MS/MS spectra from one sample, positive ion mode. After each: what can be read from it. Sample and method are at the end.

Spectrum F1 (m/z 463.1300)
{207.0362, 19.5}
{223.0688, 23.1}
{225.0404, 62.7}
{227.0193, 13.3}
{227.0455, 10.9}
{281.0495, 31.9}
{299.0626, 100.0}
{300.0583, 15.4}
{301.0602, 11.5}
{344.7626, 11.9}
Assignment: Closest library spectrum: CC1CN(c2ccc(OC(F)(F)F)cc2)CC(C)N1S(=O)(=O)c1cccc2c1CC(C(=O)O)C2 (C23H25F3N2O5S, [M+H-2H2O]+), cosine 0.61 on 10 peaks; too weak to name it. Observed at 470 s.

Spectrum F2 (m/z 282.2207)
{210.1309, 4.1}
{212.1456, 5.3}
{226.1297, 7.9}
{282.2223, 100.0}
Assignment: Best ion formula, uncertain: C20H28N+. A better scan would help confirm this. Observed at 503 s.

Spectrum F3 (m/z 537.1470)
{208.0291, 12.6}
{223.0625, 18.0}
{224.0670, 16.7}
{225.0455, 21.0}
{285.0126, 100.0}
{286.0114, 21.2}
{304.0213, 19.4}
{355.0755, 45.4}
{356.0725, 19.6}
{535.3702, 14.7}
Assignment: Reads as siloxane background ion. A better scan would help confirm this. Observed at 511 s.

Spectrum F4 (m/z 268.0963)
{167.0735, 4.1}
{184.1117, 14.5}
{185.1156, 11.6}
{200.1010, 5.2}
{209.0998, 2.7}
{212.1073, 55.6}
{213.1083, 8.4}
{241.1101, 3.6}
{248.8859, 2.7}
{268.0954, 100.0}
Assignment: Ion formula C16H14NO3+; adduct and structure open. Likely class: Coumarins and derivatives. A better scan would help confirm this. Observed at 309 s.
Ranked candidates: Coumarin 343, O=C(O)c1cc2cc3c4c(c2oc1=O)CCCN4CCC3 as [M+H-H2O]+ 0.30; Cc1cc(=O)oc2c1c(=O)n1c3c(cccc23)CCC1 as [M+H]+ 0.03; not listed 0.67
Annotated peaks: 184.1117 C13H14N+ loss of C3O3; 212.1073 C14H14NO+ loss of C2O2; 268.0954 precursor

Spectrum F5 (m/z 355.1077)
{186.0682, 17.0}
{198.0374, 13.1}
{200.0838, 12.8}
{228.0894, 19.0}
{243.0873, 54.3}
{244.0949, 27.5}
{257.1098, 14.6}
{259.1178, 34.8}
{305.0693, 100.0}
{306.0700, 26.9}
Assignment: Ion C14H19N4O5S+, likely [M+H]+ of C14H18N4O5S; structure open. A better scan would help confirm this. Observed at 262 s.
Annotated peaks: 186.0682 C12H10O2+•; 198.0374 C12H8NS+; 243.0873 C12H11N4O2+; 244.0949 C12H12N4O2+•; 259.1178 C13H15N4O2+ loss of CH4O3S; 305.0693 C13H13N4O3S+ loss of CH6O2

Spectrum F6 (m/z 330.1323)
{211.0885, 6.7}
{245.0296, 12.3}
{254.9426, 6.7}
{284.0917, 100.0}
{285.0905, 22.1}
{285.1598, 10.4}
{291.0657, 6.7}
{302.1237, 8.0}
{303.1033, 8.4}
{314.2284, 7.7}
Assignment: Ion C18H20NO5+, likely [M+H]+ of C18H19NO5; structure open. A better scan would help confirm this. Observed at 271 s.
Annotated peaks: 284.0917 C16H14NO4+ loss of C2H6O

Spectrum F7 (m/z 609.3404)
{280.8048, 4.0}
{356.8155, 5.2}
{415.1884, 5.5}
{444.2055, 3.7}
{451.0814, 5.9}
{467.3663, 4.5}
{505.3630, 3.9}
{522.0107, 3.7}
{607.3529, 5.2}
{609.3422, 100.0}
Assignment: Best ion formula, uncertain: C34H50NaO8+. Another ion of the same compound would help confirm this. Observed at 448 s.

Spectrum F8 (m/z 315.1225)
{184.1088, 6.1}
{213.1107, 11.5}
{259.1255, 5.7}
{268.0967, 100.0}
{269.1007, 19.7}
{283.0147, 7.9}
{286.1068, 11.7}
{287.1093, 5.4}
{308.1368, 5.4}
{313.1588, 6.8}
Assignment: Best ion formula, uncertain: C18H19O5+. A better scan would help confirm this. Some main peaks are unassigned, so the spectrum may be mixed. Observed at 364 s.

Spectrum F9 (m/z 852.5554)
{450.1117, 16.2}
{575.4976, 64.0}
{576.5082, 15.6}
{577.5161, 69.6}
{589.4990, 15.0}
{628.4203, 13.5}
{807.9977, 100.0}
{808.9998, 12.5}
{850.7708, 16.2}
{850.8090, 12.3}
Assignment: Best ion formula, uncertain: C43H83NO13P+. A better scan would help confirm this. Observed at 473 s.

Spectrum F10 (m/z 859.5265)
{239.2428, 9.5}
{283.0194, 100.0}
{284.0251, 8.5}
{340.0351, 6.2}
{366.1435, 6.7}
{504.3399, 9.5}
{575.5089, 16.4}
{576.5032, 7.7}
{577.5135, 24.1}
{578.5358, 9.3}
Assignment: Likely the lipid PI 34:1 (C43H81O13P, [M+Na]+). A better scan would help confirm this. Observed at 482 s.
Annotated peaks: 283.0194 C6H13NaO9P+; 577.5135 C35H70NaO4+

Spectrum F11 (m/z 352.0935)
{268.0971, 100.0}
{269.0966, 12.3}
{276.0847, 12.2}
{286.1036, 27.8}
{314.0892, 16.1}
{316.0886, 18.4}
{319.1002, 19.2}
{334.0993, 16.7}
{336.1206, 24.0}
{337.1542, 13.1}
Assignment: Tentatively Coumarin 314, CCOC(=O)c1cc2cc3c4c(c2oc1=O)CCCN4CCC3 (C18H19NO4, [M+K]+). Some main peaks are unassigned, so the spectrum may be mixed. Observed at 339 s.

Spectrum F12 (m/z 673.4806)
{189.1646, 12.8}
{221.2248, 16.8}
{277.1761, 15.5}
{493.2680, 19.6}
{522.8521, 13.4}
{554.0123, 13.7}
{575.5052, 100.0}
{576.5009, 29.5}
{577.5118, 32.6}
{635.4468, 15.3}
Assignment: Ion C37H70O8P+, likely [M+H]+ of C37H69O8P; structure open. Observed at 488 s.

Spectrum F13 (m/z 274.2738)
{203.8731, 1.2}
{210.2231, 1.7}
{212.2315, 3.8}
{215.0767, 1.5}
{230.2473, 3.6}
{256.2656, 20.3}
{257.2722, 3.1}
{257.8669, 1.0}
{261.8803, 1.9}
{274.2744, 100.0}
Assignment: Ion formula C16H36NO2+; adduct and structure open. A better scan would help confirm this. Observed at 318 s.

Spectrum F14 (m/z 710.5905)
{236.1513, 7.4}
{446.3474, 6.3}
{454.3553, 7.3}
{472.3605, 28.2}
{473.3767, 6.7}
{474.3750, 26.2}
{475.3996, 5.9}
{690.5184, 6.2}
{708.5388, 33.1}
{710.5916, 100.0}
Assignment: Best ion formula, uncertain: C42H80NO7+. Observed at 502 s.

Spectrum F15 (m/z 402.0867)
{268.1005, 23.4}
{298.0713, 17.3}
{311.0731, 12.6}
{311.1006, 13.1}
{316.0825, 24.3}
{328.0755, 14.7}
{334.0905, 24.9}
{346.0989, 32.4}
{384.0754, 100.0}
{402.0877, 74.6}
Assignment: Best ion formula, uncertain: C17H16N5O5S+. Observed at 311 s.
Ranked candidates for C17H15N5O5S [M+H]+: Cc1[nH]n(-c2cccc(S(N)(=O)=O)c2)c(=O)c1N=Nc1ccccc1C(=O)O 0.38; not listed 0.62
Annotated peaks: 311.0731 C16H13N3O2S+•; 311.1006 C15H13N5O3+•; 316.0825 C17H10N5O2+ loss of H6O3S; 328.0755 C16H14N3O3S+ loss of CH2N2O2; 384.0754 C17H14N5O4S+ loss of H2O; 402.0877 precursor

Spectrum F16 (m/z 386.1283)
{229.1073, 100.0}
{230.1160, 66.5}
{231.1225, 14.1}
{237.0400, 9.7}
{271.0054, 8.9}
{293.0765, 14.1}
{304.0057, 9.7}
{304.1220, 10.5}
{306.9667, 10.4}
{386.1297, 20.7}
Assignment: Ion C18H20N5O3S+, likely [M+H]+ of C18H19N5O3S; structure open. Observed at 287 s.
Ranked candidates for C18H19N5O3S [M+H]+: Nc1ccc(S(=O)(=O)Nc2nc3ccccc3nc2N2CCOCC2)cc1 0.15; not listed 0.85
Annotated peaks: 229.1073 C12H13N4O+; 230.1160 C12H14N4O+•; 304.1220 C14H18N5OS+ loss of C4H2O2; 386.1297 precursor

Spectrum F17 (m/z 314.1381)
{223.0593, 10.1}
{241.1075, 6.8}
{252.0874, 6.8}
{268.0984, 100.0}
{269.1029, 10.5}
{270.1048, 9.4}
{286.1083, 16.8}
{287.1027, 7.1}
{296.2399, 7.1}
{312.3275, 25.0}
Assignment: Ion formula C18H20NO4+; adduct and structure open. A better scan would help confirm this. Observed at 369 s.

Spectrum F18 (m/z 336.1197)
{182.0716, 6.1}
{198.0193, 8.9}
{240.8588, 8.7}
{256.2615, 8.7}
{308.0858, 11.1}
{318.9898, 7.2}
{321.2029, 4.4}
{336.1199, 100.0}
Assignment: Best ion formula, uncertain: C18H19NNaO4+. A better scan would help confirm this. Observed at 352 s.

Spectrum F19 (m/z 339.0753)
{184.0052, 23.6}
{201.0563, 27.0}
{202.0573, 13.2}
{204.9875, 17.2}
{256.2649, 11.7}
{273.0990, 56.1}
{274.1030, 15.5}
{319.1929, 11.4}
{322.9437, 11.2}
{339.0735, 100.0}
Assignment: Formula candidates: C13H15N4O5S+, score 0.11. Observed at 228 s.

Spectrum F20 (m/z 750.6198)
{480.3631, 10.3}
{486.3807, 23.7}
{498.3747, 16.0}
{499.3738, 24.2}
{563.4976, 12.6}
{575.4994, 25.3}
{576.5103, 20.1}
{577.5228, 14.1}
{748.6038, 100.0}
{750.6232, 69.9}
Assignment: Best ion formula, uncertain: C45H84NO7+. A better scan would help confirm this. Observed at 500 s.

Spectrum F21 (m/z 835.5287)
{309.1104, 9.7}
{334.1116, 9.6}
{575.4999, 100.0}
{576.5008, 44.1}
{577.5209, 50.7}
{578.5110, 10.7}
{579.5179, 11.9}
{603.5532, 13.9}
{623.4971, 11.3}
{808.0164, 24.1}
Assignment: Best ion formula, uncertain: C43H80O13P+. A better scan would help confirm this. Observed at 452 s.

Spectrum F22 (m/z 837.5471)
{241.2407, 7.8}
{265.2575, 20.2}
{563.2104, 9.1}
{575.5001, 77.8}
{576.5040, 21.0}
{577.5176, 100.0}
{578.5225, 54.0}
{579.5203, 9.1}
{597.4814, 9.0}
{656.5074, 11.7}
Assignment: Ion C43H82O13P+, likely [M+H]+ of C43H81O13P; structure open. Likely class: Glycerophospholipids. Observed at 486 s.
Annotated peaks: 575.5001 C37H67O4+; 577.5176 C37H69O4+

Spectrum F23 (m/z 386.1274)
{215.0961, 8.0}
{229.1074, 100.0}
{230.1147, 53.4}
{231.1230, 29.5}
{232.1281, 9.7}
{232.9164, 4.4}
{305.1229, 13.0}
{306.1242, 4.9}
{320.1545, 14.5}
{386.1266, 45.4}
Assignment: Ion C18H20N5O3S+, likely [M+H]+ of C18H19N5O3S; structure open. Observed at 323 s.
Ranked candidates for C18H19N5O3S [M+H]+: COc1ccc(C)c(Nc2nccnc2NS(=O)(=O)c2cccc(N)c2)c1 0.21; not listed 0.79
Annotated peaks: 215.0961 C8H15N4OS+; 229.1074 C12H13N4O+; 231.1230 C12H15N4O+; 386.1266 precursor

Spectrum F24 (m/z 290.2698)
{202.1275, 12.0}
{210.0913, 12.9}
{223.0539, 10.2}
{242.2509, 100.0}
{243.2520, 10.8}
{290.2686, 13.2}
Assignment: Best ion formula, uncertain: C16H36NO3+. A better scan would help confirm this. Some main peaks are unassigned, so the spectrum may be mixed. Observed at 324 s.

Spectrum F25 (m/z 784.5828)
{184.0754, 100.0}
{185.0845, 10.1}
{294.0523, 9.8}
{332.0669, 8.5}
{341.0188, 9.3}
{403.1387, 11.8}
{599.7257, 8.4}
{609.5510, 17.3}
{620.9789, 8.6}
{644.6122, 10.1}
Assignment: Likely the lipid PC 36:3 (C44H82NO8P, [M+H]+). Observed at 365 s.
Annotated peaks: 184.0754 C12H10NO+; 294.0523 C13H13NO5P+

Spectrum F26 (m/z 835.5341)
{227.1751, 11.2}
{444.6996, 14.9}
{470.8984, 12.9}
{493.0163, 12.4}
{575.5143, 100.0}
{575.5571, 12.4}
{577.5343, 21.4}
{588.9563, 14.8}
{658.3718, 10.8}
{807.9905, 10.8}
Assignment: A weak lead: PI 34:2, C43H79O13P, [M+H]+. A better scan would help confirm this. Observed at 379 s.
Annotated peaks: 575.5143 C34H72O4P+; 575.5571 C42H71+; 577.5343 C41H69O+

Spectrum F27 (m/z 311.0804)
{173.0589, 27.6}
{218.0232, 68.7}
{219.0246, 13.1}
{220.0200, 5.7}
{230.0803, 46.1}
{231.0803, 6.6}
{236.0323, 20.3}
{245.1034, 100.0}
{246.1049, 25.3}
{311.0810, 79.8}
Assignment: Tentatively Sulfadimethoxine, COc1cc(NS(=O)(=O)c2ccc(N)cc2)nc(OC)n1 (C12H14N4O4S, [M+H]+). Likely class: Benzene and substituted derivatives. Observed at 231 s.
Ranked candidates for C12H14N4O4S [M+H]+: Sulfadimethoxine, COc1cc(NS(=O)(=O)c2ccc(N)cc2)nc(OC)n1 0.57; sulphamoprine, COc1cc(OC)nc(NS(=O)(=O)c2ccc(N)cc2)n1 0.16; Sulfadoxine, COc1ncnc(NS(=O)(=O)c2ccc(N)cc2)c1OC 0.14; not listed 0.13
Annotated peaks: 218.0232 C6H8N3O4S+ loss of C6H7N; 230.0803 C11H10N4O2+•; 245.1034 C12H13N4O2+ loss of H2O2S; 311.0810 precursor

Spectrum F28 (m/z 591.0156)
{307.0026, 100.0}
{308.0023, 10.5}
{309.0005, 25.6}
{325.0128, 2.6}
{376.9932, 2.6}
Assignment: Ion formula C20H18Cl2N8NaO4S2+; adduct and structure open. Observed at 181 s.

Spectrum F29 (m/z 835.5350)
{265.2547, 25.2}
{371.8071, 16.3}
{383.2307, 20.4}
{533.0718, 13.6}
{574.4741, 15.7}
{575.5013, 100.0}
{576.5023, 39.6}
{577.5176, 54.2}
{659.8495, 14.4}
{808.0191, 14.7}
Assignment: Best ion formula, uncertain: C43H80O13P+. A better scan would help confirm this. Observed at 409 s.

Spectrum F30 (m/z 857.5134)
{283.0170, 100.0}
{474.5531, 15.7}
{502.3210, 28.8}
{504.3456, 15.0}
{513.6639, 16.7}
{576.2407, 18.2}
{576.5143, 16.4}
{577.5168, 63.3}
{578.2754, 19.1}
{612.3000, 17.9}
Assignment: Best ion formula, uncertain: C43H79NaO13P+. A better scan would help confirm this. Observed at 462 s.

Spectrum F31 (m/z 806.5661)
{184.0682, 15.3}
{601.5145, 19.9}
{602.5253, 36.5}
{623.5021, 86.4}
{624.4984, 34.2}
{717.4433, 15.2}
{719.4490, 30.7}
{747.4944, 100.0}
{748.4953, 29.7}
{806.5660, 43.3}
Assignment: Best ion formula, uncertain: C44H82NNaO8P+. Likely class: Glycerophospholipids. Observed at 479 s.
Annotated peaks: 601.5145 C37H70NaO4+; 747.4944 C41H73NaO8P+ loss of C3H9N; 806.5660 precursor

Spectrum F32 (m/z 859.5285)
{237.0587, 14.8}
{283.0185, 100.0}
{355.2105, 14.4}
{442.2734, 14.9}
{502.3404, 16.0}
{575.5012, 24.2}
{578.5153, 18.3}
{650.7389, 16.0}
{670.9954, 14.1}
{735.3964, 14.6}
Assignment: A weak lead: PI 34:1, C43H81O13P, [M+Na]+. Observed at 421 s.
Annotated peaks: 237.0587 C6H14NaO8+; 283.0185 C6H13NaO9P+

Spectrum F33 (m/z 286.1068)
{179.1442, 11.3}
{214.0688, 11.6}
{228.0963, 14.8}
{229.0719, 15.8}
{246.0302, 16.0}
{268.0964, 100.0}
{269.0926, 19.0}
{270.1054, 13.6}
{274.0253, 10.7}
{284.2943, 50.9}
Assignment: Likely Coumarin 343, O=C(O)c1cc2cc3c4c(c2oc1=O)CCCN4CCC3 (C16H15NO4, [M+H]+). Some main peaks are unassigned, so the spectrum may be mixed. Observed at 311 s.

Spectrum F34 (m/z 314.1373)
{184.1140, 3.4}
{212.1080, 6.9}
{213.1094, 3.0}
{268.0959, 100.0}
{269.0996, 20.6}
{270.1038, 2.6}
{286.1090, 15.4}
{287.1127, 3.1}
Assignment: Likely Coumarin 314, CCOC(=O)c1cc2cc3c4c(c2oc1=O)CCCN4CCC3 (C18H19NO4, [M+H]+). A better scan would help confirm this. Observed at 333 s.
Ranked candidates for C18H19NO4 [M+H]+: Coumarin 314, CCOC(=O)c1cc2cc3c4c(c2oc1=O)CCCN4CCC3 0.74; not listed 0.26
Annotated peaks: 268.0959 C16H14NO3+ loss of C2H6O

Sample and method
Instrument: maXis
This injection: method: C18 reversed phase, ESI, maXis Q-TOF; run type: standard
Title: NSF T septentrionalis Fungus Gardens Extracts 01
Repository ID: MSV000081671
